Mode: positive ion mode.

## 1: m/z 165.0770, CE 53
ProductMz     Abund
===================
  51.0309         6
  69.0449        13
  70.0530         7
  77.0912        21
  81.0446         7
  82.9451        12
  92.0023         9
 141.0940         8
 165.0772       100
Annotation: Ion formula C7H9N4O+; adduct and structure open. This scan alone may not settle the call. RT 30.0 min.

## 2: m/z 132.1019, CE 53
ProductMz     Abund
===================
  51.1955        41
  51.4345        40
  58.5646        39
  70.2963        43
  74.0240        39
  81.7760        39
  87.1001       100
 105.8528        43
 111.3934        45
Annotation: Ion formula C6H14NO2+; adduct and structure open. Much of the strong signal is not assigned to this ion. RT 30.0 min.

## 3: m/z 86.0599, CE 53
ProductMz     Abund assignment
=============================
  53.9857         4
  58.0655        29 C3H8N+ (loss of CO)
  86.0601       100 precursor
Annotation: Ion C4H8NO+, likely [M+H]+ of C4H7NO; structure open. This scan alone may not settle the call. RT 30.0 min.
Structure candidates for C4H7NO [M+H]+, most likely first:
- 2-Pyrrolidinone, OC1=NCCC1 11%
- 1-(aziridin-1-yl)ethanone, CC(=O)N1CC1 5%
- Methacrylamide, C=C(C)C(N)=O 4%
- something else 80%

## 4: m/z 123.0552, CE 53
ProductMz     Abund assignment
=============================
  64.9659         5
  76.9840         5
  80.0497        34 C5H6N+ (loss of HNCO)
  96.0445        13 C5H6NO+ (loss of HCN)
  96.0746         6
 123.0554       100 precursor
Annotation: Tentatively Isonicotinamide, NC(=O)c1ccncc1 or a related isomer (C6H6N2O, [M+H]+). RT 30.0 min.
Structure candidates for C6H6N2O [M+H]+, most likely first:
- Nicotinamide, NC(=O)c1cccnc1 30%
- Isonicotinamide, NC(=O)c1ccncc1 30%
- something else 40%

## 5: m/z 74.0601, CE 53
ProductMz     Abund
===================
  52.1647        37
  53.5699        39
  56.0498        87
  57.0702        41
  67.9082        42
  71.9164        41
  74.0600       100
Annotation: Ion C3H8NO+, likely [M+H]+ of C3H7NO; structure open. The spectrum may be mixed. RT 30.0 min.

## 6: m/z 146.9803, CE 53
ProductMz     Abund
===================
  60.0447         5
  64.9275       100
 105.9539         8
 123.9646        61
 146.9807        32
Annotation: Likely inorganic or metal-containing ion. RT 30.1 min.

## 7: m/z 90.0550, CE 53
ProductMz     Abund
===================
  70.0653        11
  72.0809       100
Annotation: Ion formula C3H8NO2+; adduct and structure open. Much of the strong signal is not assigned to this ion. The spectrum may be mixed. RT 30.0 min.

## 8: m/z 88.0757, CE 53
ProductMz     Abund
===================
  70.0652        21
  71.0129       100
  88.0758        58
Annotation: Ion C4H10NO+, likely [M+H]+ of C4H9NO; structure open. The spectrum may be mixed. RT 30.0 min.

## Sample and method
Acquired on: Thermo Q Exactive Orbitrap
Preparation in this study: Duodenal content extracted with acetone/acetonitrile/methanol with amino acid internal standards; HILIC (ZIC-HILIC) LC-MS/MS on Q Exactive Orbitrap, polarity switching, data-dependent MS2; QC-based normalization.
Run type: pooled QC
Sample: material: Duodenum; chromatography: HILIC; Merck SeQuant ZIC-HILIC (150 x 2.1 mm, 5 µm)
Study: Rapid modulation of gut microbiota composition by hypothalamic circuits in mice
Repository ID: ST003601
